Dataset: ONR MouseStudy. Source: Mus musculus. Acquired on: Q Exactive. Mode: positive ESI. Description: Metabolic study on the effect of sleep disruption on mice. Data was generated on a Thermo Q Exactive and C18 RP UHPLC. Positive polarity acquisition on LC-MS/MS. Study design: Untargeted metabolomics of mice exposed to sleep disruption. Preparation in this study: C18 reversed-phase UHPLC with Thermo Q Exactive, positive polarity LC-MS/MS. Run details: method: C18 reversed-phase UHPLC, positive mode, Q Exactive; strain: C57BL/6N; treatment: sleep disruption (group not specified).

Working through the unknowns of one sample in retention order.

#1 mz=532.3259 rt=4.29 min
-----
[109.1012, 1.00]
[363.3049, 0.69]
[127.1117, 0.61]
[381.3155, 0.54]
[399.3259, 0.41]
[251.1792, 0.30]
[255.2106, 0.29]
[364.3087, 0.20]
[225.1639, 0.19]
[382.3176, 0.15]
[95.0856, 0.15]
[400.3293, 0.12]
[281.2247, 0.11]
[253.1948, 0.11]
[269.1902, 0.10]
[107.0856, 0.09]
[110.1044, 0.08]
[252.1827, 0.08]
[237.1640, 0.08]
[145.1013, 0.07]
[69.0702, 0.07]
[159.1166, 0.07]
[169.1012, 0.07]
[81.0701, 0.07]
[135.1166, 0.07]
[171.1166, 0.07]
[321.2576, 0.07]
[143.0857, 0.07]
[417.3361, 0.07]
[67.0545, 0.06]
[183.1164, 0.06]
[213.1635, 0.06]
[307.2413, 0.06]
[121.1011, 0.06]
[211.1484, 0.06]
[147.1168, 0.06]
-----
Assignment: Best ion formula, uncertain: C27H50NO7S+. Estimated probability 0.54.
Peak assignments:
67.0545 C5H7+
69.0702 C5H9+
81.0701 C6H9+
95.0856 C7H11+
107.0856 C8H11+
109.1012 C8H13+
121.1011 C9H13+
127.1117 C8H15O+
135.1166 C10H15+
143.0857 C11H11+
145.1013 C11H13+
147.1168 C11H15+
159.1166 C12H15+
169.1012 C13H13+
171.1166 C13H15+
183.1164 C14H15+
211.1484 C16H19+
213.1635 C16H21+
225.1639 C17H21+
237.1640 C18H21+
251.1792 C19H23+
253.1948 C19H25+
255.2106 C19H27+
269.1902 C19H25O+
281.2247 C21H29+
321.2576 C24H33+

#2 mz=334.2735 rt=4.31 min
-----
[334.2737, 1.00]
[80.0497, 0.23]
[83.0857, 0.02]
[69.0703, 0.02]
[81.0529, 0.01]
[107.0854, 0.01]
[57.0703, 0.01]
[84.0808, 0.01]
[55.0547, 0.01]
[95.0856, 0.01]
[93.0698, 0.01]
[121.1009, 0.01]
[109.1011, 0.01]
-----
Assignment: Likely 16-pyridin-1-ium-1-ylhexadecanoic acid, O=C(O)CCCCCCCCCCCCCCC[n+]1ccccc1 or a close isomer (C21H36NO2, [M]+). Estimated probability 0.72.
Chance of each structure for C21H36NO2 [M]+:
0.72 16-pyridin-1-ium-1-ylhexadecanoic acid, O=C(O)CCCCCCCCCCCCCCC[n+]1ccccc1
0.28 other
Peak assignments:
57.0703 C4H9+
69.0703 C5H9+
80.0497 C5H6N+
83.0857 C6H11+
84.0808 C5H10N+
107.0854 C8H11+
334.2737 C21H36NO2+ precursor

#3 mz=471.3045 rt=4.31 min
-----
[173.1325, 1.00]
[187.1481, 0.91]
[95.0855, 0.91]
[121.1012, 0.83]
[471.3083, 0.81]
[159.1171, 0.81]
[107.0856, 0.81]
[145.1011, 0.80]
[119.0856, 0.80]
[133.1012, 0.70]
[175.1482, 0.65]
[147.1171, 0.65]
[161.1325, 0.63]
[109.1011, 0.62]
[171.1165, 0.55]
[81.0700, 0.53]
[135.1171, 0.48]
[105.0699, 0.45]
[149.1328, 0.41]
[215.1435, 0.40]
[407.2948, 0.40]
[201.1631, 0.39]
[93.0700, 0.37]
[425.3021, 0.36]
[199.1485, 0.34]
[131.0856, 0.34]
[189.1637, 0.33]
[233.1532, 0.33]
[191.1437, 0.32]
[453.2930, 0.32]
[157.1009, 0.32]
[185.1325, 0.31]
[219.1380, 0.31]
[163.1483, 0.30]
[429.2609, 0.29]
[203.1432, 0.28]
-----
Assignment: Likely formula C27H44O5 ([M+Na]+, ion C27H44NaO5+). Another ion of the same compound would help confirm this. Estimated probability 0.73.
Peak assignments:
81.0700 C6H9+
93.0700 C7H9+
95.0855 C7H11+
105.0699 C8H9+
107.0856 C8H11+
109.1011 C8H13+
119.0856 C9H11+
121.1012 C9H13+
131.0856 C10H11+
133.1012 C10H13+
135.1171 C10H15+
145.1011 C11H13+
147.1171 C11H15+
149.1328 C11H17+
157.1009 C12H13+
159.1171 C12H15+
161.1325 C12H17+
163.1483 C12H19+
171.1165 C13H15+
173.1325 C13H17+
175.1482 C13H19+
185.1325 C14H17+
187.1481 C14H19+
189.1637 C14H21+
191.1437 C13H19O+
199.1485 C15H19+
201.1631 C15H21+
203.1432 C14H19O+
215.1435 C15H19O+
219.1380 C14H19O2+
233.1532 C15H21O2+
425.3021 C26H42NaO3+ (loss of CH2O2)
429.2609 C24H38NaO5+ (loss of C3H6)
471.3083 C27H44NaO5+ precursor

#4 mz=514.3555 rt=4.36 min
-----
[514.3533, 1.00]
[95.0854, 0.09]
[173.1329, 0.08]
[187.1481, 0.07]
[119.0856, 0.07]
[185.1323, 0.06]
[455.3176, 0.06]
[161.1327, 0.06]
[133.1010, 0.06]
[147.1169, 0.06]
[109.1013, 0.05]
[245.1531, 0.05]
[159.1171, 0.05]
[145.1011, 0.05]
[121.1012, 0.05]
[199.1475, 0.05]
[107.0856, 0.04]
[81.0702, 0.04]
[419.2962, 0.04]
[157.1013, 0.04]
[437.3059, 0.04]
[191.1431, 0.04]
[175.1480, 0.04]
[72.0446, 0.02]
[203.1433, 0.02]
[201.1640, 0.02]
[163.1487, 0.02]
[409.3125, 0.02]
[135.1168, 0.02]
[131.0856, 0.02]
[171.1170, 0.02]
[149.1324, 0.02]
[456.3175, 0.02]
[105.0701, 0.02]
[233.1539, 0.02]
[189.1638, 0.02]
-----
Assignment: Best ion formula, uncertain: C31H48NO5+. This scan alone may not settle the call. Estimated probability 0.56.
Peak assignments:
72.0446 C3H6NO+
81.0702 C6H9+
95.0854 C7H11+
105.0701 C8H9+
107.0856 C8H11+
109.1013 C8H13+
119.0856 C9H11+
121.1012 C9H13+
131.0856 C10H11+
133.1010 C10H13+
135.1168 C10H15+
145.1011 C11H13+
147.1169 C11H15+
149.1324 C11H17+
157.1013 C12H13+
159.1171 C12H15+
161.1327 C12H17+
163.1487 C12H19+
171.1170 C13H15+
173.1329 C13H17+
175.1480 C13H19+
185.1323 C14H17+
187.1481 C14H19+
189.1638 C14H21+
191.1431 C13H19O+
199.1475 C15H19+
201.1640 C15H21+
203.1433 C14H19O+
233.1539 C15H21O2+
245.1531 C16H21O2+
409.3125 C28H41O2+
419.2962 C29H39O2+ (loss of C2H9NO3)
437.3059 C29H41O3+ (loss of C2H7NO2)
455.3176 C29H43O4+ (loss of C2H5NO)
514.3533 C31H48NO5+ precursor

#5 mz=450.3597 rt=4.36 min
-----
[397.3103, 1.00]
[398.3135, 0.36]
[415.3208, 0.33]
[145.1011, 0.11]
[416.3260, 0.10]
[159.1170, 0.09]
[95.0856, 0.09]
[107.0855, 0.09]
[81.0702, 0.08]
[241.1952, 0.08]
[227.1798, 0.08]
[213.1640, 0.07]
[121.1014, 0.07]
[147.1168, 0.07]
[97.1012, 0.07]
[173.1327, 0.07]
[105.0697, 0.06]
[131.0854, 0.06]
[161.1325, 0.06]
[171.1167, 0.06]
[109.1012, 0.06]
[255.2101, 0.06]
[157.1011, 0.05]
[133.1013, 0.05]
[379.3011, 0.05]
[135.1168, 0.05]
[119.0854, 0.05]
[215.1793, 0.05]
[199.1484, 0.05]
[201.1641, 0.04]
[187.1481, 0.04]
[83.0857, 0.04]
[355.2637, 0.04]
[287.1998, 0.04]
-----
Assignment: Likely formula C27H44O4 ([M+NH4]+, ion C27H48NO4+). Likely class: Steroids and steroid derivatives. Estimated probability 0.90.
Chance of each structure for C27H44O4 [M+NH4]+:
0.17 3beta,7alpha-Dihydroxy-5-cholestenoate, CC(CCCC(C)C1CCC2C3C(O)C=C4CC(O)CCC4(C)C3CCC12C)C(=O)O
0.03 CC(CCCC(C)C1CCC2C3=CCC4CC(O)CCC4(C)C3CC(O)C21C)C(=O)O (in silico)
0.80 other
Peak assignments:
81.0702 C6H9+
83.0857 C6H11+
95.0856 C7H11+
97.1012 C7H13+
105.0697 C8H9+
107.0855 C8H11+
109.1012 C8H13+
119.0854 C9H11+
121.1014 C9H13+
131.0854 C10H11+
133.1013 C10H13+
135.1168 C10H15+
145.1011 C11H13+
147.1168 C11H15+
157.1011 C12H13+
159.1170 C12H15+
161.1325 C12H17+
171.1167 C13H15+
173.1327 C13H17+
187.1481 C14H19+
199.1484 C15H19+
201.1641 C15H21+
213.1640 C16H21+
215.1793 C16H23+
227.1798 C17H23+
241.1952 C18H25+
379.3011 C27H39O+ (loss of H9NO3)
397.3103 C27H41O2+ (loss of 2 H2O + NH3)
415.3208 C27H43O3+ (loss of H2O + NH3)

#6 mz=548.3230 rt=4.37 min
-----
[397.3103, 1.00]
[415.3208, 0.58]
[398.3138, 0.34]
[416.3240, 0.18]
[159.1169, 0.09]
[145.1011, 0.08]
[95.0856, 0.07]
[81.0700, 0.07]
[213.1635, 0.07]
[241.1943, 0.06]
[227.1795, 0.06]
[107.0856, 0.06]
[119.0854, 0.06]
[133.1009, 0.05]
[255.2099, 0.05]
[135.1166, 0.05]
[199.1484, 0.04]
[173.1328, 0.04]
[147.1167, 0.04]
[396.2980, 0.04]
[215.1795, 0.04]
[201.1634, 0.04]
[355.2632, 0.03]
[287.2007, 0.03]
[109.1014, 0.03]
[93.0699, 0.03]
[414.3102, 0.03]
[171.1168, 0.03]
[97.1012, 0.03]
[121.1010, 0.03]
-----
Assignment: Likely formula C27H46O8S ([M+NH4]+, ion C27H50NO8S+).

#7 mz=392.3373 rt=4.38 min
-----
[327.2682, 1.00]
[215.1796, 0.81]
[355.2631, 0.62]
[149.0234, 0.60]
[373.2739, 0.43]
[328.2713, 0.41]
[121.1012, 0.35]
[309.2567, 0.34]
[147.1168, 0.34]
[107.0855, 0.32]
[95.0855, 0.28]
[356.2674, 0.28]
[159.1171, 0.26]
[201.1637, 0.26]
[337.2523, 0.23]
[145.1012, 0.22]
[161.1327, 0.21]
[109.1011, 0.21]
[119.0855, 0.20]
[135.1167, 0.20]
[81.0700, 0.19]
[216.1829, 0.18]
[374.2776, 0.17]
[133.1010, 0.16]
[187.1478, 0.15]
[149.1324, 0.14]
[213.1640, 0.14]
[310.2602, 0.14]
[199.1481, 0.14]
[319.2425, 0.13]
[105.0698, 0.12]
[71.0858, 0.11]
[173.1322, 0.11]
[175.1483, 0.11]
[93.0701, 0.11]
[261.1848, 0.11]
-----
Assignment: By mass alone: 173.1322 C13H17+, 161.1327 C12H17+, 159.1171 C12H15+, 149.1324 C11H17+, 147.1168 C11H15+, 145.1012 C11H13+, 135.1167 C10H15+, 133.1010 C10H13+, 121.1012 C9H13+, 119.0855 C9H11+, 109.1011 C8H13+, 107.0855 C8H11+, 105.0698 C8H9+, 95.0855 C7H11+, 93.0701 C7H9+, 81.0700 C6H9+, 71.0858 C5H11+.

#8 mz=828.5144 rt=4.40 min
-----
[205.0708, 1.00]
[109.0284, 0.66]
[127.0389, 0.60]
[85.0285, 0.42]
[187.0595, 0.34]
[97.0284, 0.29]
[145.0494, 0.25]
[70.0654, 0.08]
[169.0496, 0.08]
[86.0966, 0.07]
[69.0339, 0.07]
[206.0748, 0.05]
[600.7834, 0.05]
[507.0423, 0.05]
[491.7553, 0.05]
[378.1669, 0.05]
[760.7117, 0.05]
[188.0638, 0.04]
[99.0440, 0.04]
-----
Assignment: Best ion formula, uncertain: C43H74NO14+. Another ion of the same compound would help confirm this. Estimated probability 0.59.
Peak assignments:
69.0339 C4H5O+
85.0285 C4H5O2+
97.0284 C5H5O2+
109.0284 C6H5O2+
127.0389 C6H7O3+
145.0494 C6H9O4+
169.0496 C8H9O4+
187.0595 C8H11O5+
205.0708 C8H13O6+
